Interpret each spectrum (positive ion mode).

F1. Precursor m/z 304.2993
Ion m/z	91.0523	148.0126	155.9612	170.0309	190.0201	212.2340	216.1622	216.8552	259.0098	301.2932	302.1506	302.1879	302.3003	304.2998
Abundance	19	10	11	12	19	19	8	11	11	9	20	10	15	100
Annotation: Ion formula C21H38N+; adduct and structure open. A better scan would help confirm this. Some main peaks are unassigned, so the spectrum may be mixed. RT 612 s.

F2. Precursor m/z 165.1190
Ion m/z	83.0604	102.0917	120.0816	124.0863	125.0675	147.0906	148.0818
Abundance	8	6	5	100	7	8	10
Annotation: No annotation. RT 578 s.

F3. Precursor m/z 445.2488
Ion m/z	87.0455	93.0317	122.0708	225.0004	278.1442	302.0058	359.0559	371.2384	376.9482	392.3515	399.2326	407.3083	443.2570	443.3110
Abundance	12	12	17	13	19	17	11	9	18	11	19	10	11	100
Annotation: Ion formula probably C28H33N2O3+. A better scan would help confirm this. RT 619 s.

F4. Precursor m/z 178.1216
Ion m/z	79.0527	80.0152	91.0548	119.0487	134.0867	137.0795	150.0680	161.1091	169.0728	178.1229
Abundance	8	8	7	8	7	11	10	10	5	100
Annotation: Ion formula C11H16NO+; adduct and structure open. A better scan would help confirm this. RT 586 s.

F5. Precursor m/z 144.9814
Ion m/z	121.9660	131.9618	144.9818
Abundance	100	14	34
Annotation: Reads as inorganic or metal-containing ion. RT 589 s.

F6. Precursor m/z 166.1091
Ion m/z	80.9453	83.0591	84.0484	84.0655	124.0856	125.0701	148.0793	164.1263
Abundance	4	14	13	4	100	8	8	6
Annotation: Ion formula probably C7H12N5+. A better scan would help confirm this. RT 587 s.
Ranked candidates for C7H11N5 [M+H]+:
2-(4,6-dimethylpyrimidin-2-yl)guanidine, Cc1cc(C)nc(N=C(N)N)n1 0.13
2-(2,6-dimethylpyrimidin-4-yl)guanidine, Cc1cc(N=C(N)N)nc(C)n1 0.05
none of these 0.82
Annotated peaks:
124.0856: C6H10N3+ (CH2N2 lost)

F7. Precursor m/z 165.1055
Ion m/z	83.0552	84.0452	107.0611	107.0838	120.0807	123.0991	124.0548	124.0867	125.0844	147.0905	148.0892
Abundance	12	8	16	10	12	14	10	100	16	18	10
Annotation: No confident match or formula. RT 581 s.

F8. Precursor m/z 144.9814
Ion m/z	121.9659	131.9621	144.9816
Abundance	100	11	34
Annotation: Reads as inorganic or metal-containing ion. RT 620 s.

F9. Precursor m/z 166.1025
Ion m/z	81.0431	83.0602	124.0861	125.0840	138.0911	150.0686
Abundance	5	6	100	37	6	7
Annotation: No confident match or formula. RT 612 s.

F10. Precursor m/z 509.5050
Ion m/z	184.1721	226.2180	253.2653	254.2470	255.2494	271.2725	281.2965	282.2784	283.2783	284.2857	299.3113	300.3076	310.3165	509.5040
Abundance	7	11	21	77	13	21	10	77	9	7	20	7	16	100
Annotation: Ion formula probably C32H65N2O2+. A better scan would help confirm this. RT 581 s.
Ranked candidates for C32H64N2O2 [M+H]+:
N-[2-(tetradecanoylamino)ethyl]hexadecanamide, CCCCCCCCCCCCCCCC(=O)NCCNC(=O)CCCCCCCCCCCCC 0.09
N-[4-(tetradecanoylamino)butyl]tetradecanamide, CCCCCCCCCCCCCC(=O)NCCCCNC(=O)CCCCCCCCCCCCC 0.03
none of these 0.88
Annotated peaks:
509.5040: C32H65N2O2+ precursor
282.2784: C18H36NO+
271.2725: C16H35N2O+
254.2470: C16H32NO+

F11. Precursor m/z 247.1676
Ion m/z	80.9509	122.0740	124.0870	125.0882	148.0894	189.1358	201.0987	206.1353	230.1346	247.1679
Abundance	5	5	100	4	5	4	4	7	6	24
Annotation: Ion formula probably C12H19N6+. A better scan would help confirm this. RT 581 s.
Annotated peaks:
247.1679: C12H19N6+ precursor
124.0870: C6H10N3+ (C6H9N3 lost)

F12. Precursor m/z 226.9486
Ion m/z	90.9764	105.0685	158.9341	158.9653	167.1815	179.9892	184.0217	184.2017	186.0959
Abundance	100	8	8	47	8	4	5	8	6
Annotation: Reads as inorganic or metal-containing ion. A better scan would help confirm this. RT 617 s.

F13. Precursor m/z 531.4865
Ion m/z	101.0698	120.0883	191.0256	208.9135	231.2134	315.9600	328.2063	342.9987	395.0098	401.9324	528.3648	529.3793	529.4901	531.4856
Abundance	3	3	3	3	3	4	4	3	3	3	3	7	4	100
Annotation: Ion formula probably C32H64N2NaO2+. This ion alone may not settle the call. RT 580 s.

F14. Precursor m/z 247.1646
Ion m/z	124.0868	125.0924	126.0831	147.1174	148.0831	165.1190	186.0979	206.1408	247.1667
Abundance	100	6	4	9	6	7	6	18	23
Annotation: Ion formula C11H23N2O4+; adduct and structure open. A better scan would help confirm this. RT 583 s.

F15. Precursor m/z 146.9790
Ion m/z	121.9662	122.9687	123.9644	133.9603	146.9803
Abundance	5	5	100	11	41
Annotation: Reads as inorganic or metal-containing ion. RT 587 s.

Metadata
Species: Homo sapiens
MS platform: maXis
Study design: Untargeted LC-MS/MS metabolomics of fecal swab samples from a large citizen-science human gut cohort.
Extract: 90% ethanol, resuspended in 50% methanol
Material: feces
Clinical group: healthy
Dataset: AmericanGut3K dataset
Keywords: Fecal
